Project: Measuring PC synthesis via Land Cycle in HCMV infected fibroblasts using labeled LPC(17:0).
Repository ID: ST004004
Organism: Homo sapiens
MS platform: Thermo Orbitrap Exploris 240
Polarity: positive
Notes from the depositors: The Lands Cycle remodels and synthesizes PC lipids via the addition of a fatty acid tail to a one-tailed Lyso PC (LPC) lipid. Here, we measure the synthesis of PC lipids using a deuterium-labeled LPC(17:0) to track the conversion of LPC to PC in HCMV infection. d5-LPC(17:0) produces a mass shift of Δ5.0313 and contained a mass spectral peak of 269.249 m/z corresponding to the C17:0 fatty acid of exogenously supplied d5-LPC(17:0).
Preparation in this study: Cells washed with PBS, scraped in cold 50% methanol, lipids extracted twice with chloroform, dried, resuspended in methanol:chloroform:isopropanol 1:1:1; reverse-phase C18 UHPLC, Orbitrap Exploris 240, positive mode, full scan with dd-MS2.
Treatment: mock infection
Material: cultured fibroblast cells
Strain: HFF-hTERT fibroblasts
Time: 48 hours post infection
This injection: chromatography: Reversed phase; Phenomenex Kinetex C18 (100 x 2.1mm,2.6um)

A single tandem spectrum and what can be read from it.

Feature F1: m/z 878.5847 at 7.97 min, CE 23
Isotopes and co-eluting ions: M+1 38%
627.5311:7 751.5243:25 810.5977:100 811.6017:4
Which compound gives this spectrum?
Best ion formula, uncertain: C47H86NNaO10P+. Another ion of the same compound would help confirm this.
Peak assignments: 627.5311: C39H72NaO4+; 751.5243: C41H77NaO8P+
